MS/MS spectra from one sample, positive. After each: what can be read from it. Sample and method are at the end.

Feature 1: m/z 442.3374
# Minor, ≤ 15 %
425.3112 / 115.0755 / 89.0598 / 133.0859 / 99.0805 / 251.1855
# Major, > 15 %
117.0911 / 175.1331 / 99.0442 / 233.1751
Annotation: Likely PPG (7), CC(O)COC(C)COC(C)COC(C)COC(C)COC(C)COC(C)CO (C21H44O8, [M+NH4]+). Estimated probability 0.74. tR 7.2 min.
Assigned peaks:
  89.0598 C4H9O2+ (piece *COC(C)CO)
  99.0442 C5H7O2+
  99.0805 C6H11O+
  115.0755 C6H11O2+
  117.0911 C6H13O2+
  133.0859 C6H13O3+
  175.1331 C9H19O3+
  233.1751 C12H25O4+
  251.1855 C12H27O5+
  425.3112 C21H45O8+
Possible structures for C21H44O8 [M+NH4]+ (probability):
  74% PPG (7), CC(O)COC(C)COC(C)COC(C)COC(C)COC(C)COC(C)CO
  4% CC(O)COCC(C)OCC(C)OCC(C)OCC(C)OCC(C)OCC(C)O
  22% not listed

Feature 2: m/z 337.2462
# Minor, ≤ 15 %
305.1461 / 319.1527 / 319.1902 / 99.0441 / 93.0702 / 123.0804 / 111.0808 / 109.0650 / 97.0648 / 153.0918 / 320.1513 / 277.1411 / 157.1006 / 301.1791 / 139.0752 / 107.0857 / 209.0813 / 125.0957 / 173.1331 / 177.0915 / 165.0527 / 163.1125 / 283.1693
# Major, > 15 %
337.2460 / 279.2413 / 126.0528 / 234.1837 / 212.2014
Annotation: Best ion formula, uncertain: C17H34N2NaO3+. Estimated probability 0.59. tR 7.2 min.
Assigned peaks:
  93.0702 C7H9+
  97.0648 C6H9O+
  99.0441 C5H7O2+
  107.0857 C8H11+
  109.0650 C7H9O+
  111.0808 C7H11O+
  123.0804 C8H11O+
  125.0957 C8H13O+
  126.0528 C4H9NNaO2+
  139.0752 C8H11O2+
  153.0918 C9H13O2+
  157.1006 C12H13+
  163.1125 C11H15O+
  165.0527 C7H10NaO3+
  173.1331 C13H17+
  177.0915 C11H13O2+
  212.2014 C13H26NO+
  234.1837 C13H25NNaO+
  279.2413 C15H32N2NaO+
  337.2460 C17H34N2NaO3+ (precursor)
Possible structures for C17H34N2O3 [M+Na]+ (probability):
  17% 2-[3-(decanoylamino)propyl-dimethylazaniumyl]acetate, CCCCCCCCCC(=O)NCCC[N+](C)(C)CC(=O)[O-]
  5% CCCCCCCCCCC(=O)NCCN(CC)CC(=O)O (in silico)
  78% not listed

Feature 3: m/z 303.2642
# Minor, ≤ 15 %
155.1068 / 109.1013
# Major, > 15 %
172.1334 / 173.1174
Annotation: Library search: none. Formula candidates: C16H35N2O3+ (score 0.83, explains 88%). Under C16H35N2O3+: fragment formulas: 173.1174 C9H17O3+, 172.1334 C9H18NO2+, 155.1068 C9H15O2+, 109.1013 C8H13+. tR 7.2 min.

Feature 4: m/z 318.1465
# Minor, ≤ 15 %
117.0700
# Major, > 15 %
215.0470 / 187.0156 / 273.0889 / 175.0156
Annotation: Best ion formula, uncertain: C16H25KNO3+. This ion alone may not settle the call. Estimated probability 0.54. tR 7.2 min.
Assigned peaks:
  117.0700 C9H9+
  175.0156 C8H8KO2+
  187.0156 C9H8KO2+
  215.0470 C11H12KO2+
  273.0889 C14H18KO3+

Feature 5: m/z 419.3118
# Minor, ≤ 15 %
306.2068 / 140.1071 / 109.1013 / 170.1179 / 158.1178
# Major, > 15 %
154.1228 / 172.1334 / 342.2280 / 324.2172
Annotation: Best ion formula, uncertain: C21H43N2O6+. Estimated probability 0.75. tR 7.3 min.
Assigned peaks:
  109.1013 C8H13+
  140.1071 C8H14NO+
  154.1228 C9H16NO+
  158.1178 C8H16NO2+
  170.1179 C9H16NO2+
  172.1334 C9H18NO2+
  306.2068 C18H28NO3+
  324.2172 C18H30NO4+
  342.2280 C18H32NO5+

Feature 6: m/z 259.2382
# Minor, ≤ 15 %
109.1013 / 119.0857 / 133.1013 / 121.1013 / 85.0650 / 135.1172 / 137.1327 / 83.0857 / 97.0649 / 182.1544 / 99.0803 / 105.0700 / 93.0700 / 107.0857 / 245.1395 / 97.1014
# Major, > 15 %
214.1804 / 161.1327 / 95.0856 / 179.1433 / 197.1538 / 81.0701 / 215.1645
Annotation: Best ion formula, uncertain: C14H31N2O2+. This ion alone may not settle the call. Estimated probability 0.78. tR 7.3 min.
Assigned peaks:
  81.0701 C6H9+
  83.0857 C6H11+
  85.0650 C5H9O+
  93.0700 C7H9+
  95.0856 C7H11+
  97.0649 C6H9O+
  97.1014 C7H13+
  99.0803 C6H11O+
  105.0700 C8H9+
  107.0857 C8H11+
  109.1013 C8H13+
  119.0857 C9H11+
  121.1013 C9H13+
  133.1013 C10H13+
  135.1172 C10H15+
  137.1327 C10H17+
  182.1544 C11H20NO+
  214.1804 C12H24NO2+

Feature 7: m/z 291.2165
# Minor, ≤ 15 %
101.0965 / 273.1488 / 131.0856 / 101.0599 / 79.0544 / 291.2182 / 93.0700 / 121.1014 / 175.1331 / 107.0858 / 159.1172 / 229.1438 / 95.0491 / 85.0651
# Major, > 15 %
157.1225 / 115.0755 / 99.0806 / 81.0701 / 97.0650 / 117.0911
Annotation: Ion C15H31O5+, likely [M+H]+ of C15H30O5; structure open. Estimated probability 0.84. tR 7.5 min.
Assigned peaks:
  79.0544 C6H7+
  81.0701 C6H9+
  85.0651 C5H9O+
  93.0700 C7H9+
  95.0491 C6H7O+
  97.0650 C6H9O+
  99.0806 C6H11O+
  101.0599 C5H9O2+
  101.0965 C6H13O+
  107.0858 C8H11+
  115.0755 C6H11O2+
  117.0911 C6H13O2+
  121.1014 C9H13+
  131.0856 C10H11+
  157.1225 C9H17O2+
  159.1172 C12H15+
  175.1331 C9H19O3+
  229.1438 C12H21O4+
  291.2182 C15H31O5+ (precursor)

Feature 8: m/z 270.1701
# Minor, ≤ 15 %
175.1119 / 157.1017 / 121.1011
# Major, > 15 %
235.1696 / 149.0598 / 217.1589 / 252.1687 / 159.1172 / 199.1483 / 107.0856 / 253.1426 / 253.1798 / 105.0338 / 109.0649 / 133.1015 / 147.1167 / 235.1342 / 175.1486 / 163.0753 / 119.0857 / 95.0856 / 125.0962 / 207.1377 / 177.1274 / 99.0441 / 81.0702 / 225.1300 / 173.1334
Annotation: Ion C14H24NO4+, likely [M+NH4]+ of C14H20O4; structure open. Estimated probability 0.76. tR 7.6 min.
Assigned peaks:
  81.0702 C6H9+
  95.0856 C7H11+
  99.0441 C5H7O2+
  105.0338 C7H5O+
  107.0856 C8H11+
  109.0649 C7H9O+
  119.0857 C9H11+
  121.1011 C9H13+
  125.0962 C8H13O+
  133.1015 C10H13+
  147.1167 C11H15+
  157.1017 C12H13+
  159.1172 C12H15+
  173.1334 C13H17+
  175.1119 C12H15O+
  175.1486 C13H19+
  177.1274 C12H17O+
  207.1377 C13H19O2+

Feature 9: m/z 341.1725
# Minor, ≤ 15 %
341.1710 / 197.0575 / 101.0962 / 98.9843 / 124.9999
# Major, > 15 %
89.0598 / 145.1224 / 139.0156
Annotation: Ion C16H30KO5+, likely [M+K]+ of C16H30O5; structure open. This ion alone may not settle the call. Estimated probability 0.80. tR 7.6 min.
Assigned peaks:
  89.0598 C4H9O2+
  98.9843 C2H4KO2+
  101.0962 C6H13O+
  124.9999 C4H6KO2+
  139.0156 C5H8KO2+
  145.1224 C8H17O2+
  197.0575 C8H14KO3+
  341.1710 C16H30KO5+ (precursor)

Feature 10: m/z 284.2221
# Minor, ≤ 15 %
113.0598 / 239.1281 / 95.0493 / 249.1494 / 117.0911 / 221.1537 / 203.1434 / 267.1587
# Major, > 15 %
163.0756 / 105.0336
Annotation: Ion C16H30NO3+, likely [M+NH4]+ of C16H26O3; structure open. Some main peaks are unassigned, so the spectrum may be mixed. tR 7.6 min.

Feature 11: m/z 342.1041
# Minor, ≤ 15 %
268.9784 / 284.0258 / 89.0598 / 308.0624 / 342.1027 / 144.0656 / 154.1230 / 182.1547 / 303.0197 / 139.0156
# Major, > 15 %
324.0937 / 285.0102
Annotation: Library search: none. No confident formula. Mass differences fit H2O to 324.0937. Low-mass fragments fit 144.0656 C6H10NO3+, 89.0598 C4H9O2+. tR 7.6 min.

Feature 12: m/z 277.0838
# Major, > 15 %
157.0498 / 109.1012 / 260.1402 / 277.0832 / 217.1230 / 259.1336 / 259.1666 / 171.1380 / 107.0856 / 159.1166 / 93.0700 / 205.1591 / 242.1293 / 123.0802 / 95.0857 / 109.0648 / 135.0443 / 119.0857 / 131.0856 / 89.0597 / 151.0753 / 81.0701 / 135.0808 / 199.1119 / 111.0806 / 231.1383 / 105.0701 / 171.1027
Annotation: Best ion formula, uncertain: C13H18KO4+. This ion alone may not settle the call. Estimated probability 0.65. tR 7.7 min.
Assigned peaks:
  81.0701 C6H9+
  89.0597 C4H9O2+
  93.0700 C7H9+
  95.0857 C7H11+
  105.0701 C8H9+
  107.0856 C8H11+
  109.0648 C7H9O+
  109.1012 C8H13+
  111.0806 C7H11O+
  119.0857 C9H11+
  123.0802 C8H11O+
  131.0856 C10H11+
  135.0443 C8H7O2+
  135.0808 C9H11O+
  151.0753 C9H11O2+
  157.0498 C7H9O4+
  159.1166 C12H15+
  171.1027 C9H15O3+
  277.0832 C13H18KO4+ (precursor)

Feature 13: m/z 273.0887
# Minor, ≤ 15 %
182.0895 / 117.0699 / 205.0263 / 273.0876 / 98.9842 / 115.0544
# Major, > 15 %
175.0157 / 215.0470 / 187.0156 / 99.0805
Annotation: Best ion formula, uncertain: C12H18O5P+. Estimated probability 0.78. tR 7.7 min.
Assigned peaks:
  98.9842 H4O4P+
  99.0805 C6H11O+
  115.0544 C9H7+
  117.0699 C9H9+
  175.0157 C6H8O4P+
  187.0156 C7H8O4P+
  205.0263 C7H10O5P+
  215.0470 C9H12O4P+
  273.0876 C12H18O5P+ (precursor)

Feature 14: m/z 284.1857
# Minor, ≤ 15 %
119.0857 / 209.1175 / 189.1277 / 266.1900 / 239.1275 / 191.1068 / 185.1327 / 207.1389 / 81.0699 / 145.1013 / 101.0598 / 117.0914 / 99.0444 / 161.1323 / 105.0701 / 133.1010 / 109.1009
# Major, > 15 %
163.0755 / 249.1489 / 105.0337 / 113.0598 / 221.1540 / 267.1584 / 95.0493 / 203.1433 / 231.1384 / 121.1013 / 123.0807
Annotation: Ion C15H26NO4+, likely [M+NH4]+ of C15H22O4; structure open. Estimated probability 0.96. tR 7.7 min.
Assigned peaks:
  81.0699 C6H9+
  95.0493 C6H7O+
  99.0444 C5H7O2+
  101.0598 C5H9O2+
  105.0337 C7H5O+
  105.0701 C8H9+
  109.1009 C8H13+
  113.0598 C6H9O2+
  117.0914 C6H13O2+
  119.0857 C9H11+
  121.1013 C9H13+
  123.0807 C8H11O+
  133.1010 C10H13+
  145.1013 C11H13+
  161.1323 C12H17+
  185.1327 C14H17+
  189.1277 C13H17O+
  191.1068 C12H15O2+
  203.1433 C14H19O+
  207.1389 C13H19O2+
  209.1175 C12H17O3+
  221.1540 C14H21O2+
  231.1384 C15H19O2+
  239.1275 C13H19O4+
  249.1489 C15H21O3+
  267.1584 C15H23O4+

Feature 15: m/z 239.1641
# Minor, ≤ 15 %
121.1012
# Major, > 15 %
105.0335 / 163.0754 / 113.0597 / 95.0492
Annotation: Ion C14H23O3+, likely [M+H]+ of C14H22O3; structure open. Estimated probability 0.85. tR 7.7 min.
Assigned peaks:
  95.0492 C6H7O+
  105.0335 C7H5O+
  113.0597 C6H9O2+
  121.1012 C9H13+

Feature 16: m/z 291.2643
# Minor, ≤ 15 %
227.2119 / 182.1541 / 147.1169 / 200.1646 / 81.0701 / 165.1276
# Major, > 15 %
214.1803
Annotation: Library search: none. Formula candidates: C15H35N2O3+ (score 0.27, explains 72%). tR 7.8 min.

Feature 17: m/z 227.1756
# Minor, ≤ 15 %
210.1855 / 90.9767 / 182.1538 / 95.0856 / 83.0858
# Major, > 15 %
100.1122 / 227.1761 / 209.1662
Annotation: [M+H]+ of C12H22N2O2; best candidate, uncertain: 1,8-diazacyclotetradecane-2,7-dione, O=C1CCCCC(=O)NCCCCCCN1. Estimated probability 0.61. tR 7.8 min.
Assigned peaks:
  83.0858 C6H11+
  95.0856 C7H11+
  100.1122 C6H14N+
  182.1538 C11H20NO+
  227.1761 C12H23N2O2+ (precursor)
Possible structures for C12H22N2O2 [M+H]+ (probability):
  61% 1,8-diazacyclotetradecane-2,7-dione, O=C1CCCCC(=O)NCCCCCCN1
  39% not listed

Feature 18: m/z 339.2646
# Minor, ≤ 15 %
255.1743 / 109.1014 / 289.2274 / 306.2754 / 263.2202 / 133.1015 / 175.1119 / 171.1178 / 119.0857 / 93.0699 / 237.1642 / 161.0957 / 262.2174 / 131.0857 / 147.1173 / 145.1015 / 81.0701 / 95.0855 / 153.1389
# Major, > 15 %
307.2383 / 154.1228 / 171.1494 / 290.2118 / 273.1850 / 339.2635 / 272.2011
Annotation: Best ion formula, uncertain: C19H35N2O3+. Estimated probability 0.75. tR 7.8 min.
Assigned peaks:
  81.0701 C6H9+
  93.0699 C7H9+
  95.0855 C7H11+
  109.1014 C8H13+
  119.0857 C9H11+
  131.0857 C10H11+
  133.1015 C10H13+
  145.1015 C11H13+
  147.1173 C11H15+
  153.1389 C9H17N2+
  154.1228 C9H16NO+
  161.0957 C11H13O+
  171.1178 C13H15+
  171.1494 C9H19N2O+
  175.1119 C12H15O+
  262.2174 C17H28NO+
  272.2011 C18H26NO+
  289.2274 C18H29N2O+
  290.2118 C18H28NO2+
  307.2383 C18H31N2O2+
  339.2635 C19H35N2O3+ (precursor)

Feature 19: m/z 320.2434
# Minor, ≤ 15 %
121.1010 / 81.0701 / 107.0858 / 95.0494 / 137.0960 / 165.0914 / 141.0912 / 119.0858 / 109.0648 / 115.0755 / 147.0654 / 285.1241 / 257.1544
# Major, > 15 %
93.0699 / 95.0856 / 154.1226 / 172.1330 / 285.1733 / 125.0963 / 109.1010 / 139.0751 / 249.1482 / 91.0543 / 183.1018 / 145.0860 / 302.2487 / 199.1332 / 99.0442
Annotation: Best ion formula, uncertain: C16H34NO5+. Estimated probability 0.56. tR 7.9 min.
Assigned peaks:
  81.0701 C6H9+
  91.0543 C7H7+
  93.0699 C7H9+
  95.0494 C6H7O+
  95.0856 C7H11+
  99.0442 C5H7O2+
  107.0858 C8H11+
  109.0648 C7H9O+
  109.1010 C8H13+
  115.0755 C6H11O2+
  119.0858 C9H11+
  121.1010 C9H13+
  125.0963 C8H13O+
  137.0960 C9H13O+
  139.0751 C8H11O2+
  141.0912 C8H13O2+
  145.0860 C7H13O3+
  147.0654 C6H11O4+
  154.1226 C9H16NO+
  165.0914 C10H13O2+
  172.1330 C9H18NO2+

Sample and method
Source given for the study: environmental samples
MS platform: Q Exactive
Study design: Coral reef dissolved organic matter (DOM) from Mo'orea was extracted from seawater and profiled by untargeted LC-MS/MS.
Method: Q Exactive LC-MS/MS, PPL extract
Setting: coral reef, Mo'orea
Material: seawater DOM (PPL extract)
Data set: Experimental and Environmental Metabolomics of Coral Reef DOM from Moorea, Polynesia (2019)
